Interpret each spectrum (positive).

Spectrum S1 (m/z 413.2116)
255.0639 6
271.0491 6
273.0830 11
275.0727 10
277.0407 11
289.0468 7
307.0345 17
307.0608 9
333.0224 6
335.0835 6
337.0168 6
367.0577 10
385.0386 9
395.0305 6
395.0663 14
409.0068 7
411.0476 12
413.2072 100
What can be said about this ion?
Best ion formula, uncertain: C15H30N6NaO6+. This ion alone may not settle the call. RT 204 s.

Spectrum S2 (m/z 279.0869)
146.0730 9
156.0566 8
159.0814 13 C11H11O+
171.0796 11 C12H11O+
174.0682 15
175.0734 21 C11H11O2+
184.0500 13
187.0756 19 C12H11O2+ loss of C2H4O4
189.0905 13 C12H13O2+ loss of C2H2O4
199.0733 9 C13H11O2+ loss of CH4O4
202.0635 9
215.0680 18 C13H11O3+ loss of CH2O2 + H2O
217.0849 100 C13H13O3+ loss of CH2O3
218.0886 26
235.0925 21
243.0640 47 C14H11O4+ loss of 2 H2O
261.0755 83 C14H13O5+ loss of H2O
262.0720 11
What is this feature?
Ion C14H15O6+, likely [M+H]+ of C14H14O6; structure open. Confidence 0.80. RT 178 s.

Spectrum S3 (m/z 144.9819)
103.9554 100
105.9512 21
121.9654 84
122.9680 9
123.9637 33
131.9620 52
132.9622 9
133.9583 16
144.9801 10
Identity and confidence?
Reads as inorganic or metal-containing ion. Confidence 0.80. RT 514 s.

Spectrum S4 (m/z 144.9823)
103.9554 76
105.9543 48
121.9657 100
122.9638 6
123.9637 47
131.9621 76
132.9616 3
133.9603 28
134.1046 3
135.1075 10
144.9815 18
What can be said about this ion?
Reads as inorganic or metal-containing ion. Confidence 0.80. RT 549 s.

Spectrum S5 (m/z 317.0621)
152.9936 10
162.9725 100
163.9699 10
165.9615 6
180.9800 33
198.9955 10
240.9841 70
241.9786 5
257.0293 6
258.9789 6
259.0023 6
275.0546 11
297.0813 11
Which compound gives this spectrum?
Reads as inorganic or metal-containing ion. Confidence 0.80. RT 238 s.

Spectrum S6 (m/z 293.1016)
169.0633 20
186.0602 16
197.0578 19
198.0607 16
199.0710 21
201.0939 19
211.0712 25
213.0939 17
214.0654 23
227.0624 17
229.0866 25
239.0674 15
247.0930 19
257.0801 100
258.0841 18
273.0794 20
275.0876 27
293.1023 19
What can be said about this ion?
[M+H]+ of C15H16O6; best candidate, uncertain: Altenuene, COc1cc(O)c2c(c1)C1=CC(O)C(O)CC1(C)OC2=O. RT 167 s.

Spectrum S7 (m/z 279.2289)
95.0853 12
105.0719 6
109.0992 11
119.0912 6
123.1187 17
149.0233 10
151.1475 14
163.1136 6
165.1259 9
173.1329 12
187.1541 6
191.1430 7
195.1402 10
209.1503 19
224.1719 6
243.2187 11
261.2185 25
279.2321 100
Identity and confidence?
Tentatively the lipid FA 18:3 (C18H30O2, [M+H]+). RT 451 s.

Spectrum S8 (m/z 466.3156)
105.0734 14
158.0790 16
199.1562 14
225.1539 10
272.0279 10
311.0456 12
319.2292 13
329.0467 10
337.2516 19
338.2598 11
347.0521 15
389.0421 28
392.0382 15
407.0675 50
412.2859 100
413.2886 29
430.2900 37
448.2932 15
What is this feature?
[M+H]+ of C26H43NO6; a weak lead is glycocholic acid, CC(CCC(=O)NCC(=O)O)C1CCC2C3C(O)CC4CC(O)CCC4(C)C3CC(O)C12C or something close to it. RT 206 s.

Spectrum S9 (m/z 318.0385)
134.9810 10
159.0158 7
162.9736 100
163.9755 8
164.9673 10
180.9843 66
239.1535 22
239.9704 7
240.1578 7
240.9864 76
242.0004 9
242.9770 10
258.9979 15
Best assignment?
Reads as inorganic or metal-containing ion. Confidence 0.80. RT 266 s.

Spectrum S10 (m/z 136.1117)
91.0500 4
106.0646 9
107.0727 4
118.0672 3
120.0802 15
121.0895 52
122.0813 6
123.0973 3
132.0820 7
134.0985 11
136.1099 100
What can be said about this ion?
Ranked ion formulas (unconfirmed): C9H14N+ 0.72. Top candidate: [M+H]+ of C9H13N. If C9H14N+: fragments: 120.0802 C8H10N+, 106.0646 C7H8N+. RT 576 s.

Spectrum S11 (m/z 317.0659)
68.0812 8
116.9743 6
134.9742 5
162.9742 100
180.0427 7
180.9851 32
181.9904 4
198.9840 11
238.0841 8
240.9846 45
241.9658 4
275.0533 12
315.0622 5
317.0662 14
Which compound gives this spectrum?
Reads as inorganic or metal-containing ion. Confidence 0.80. RT 240 s.

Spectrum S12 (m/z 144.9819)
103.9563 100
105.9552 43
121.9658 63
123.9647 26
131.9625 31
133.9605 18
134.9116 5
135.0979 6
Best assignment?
Reads as inorganic or metal-containing ion. Confidence 0.80. RT 596 s.

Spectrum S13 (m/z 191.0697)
105.9581 4
107.0411 4
115.0526 4 C9H7+ loss of C2H4O3
125.0613 8 C7H9O2+ loss of C4H2O
132.0582 4
151.0386 28 C8H7O3+ loss of C3H4
162.0740 4
176.0350 7
176.0537 4
191.0706 100 precursor
Which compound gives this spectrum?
Best ion formula, uncertain: C11H11O3+. Confidence 0.51. RT 176 s.
Structure candidates for C11H10O3 [M+H]+, most likely first: 0.42 7-hydroxy-2,8-dimethylchromen-4-one, Cc1cc(=O)c2ccc(O)c(C)c2o1; 0.58 something else

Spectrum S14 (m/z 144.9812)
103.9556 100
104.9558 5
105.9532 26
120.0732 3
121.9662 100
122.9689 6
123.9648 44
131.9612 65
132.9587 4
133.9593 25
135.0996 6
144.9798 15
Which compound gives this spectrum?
Reads as inorganic or metal-containing ion. Confidence 0.80. RT 581 s.

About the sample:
Organism listed for the study: Fungi
Instrument: maXis
Study design: A collection of fungal isolates from varied environments profiled by LC-MS on a maXis instrument for the GNPS platform.
Sample metadata: method: maXis
Data set: Fungi Collection
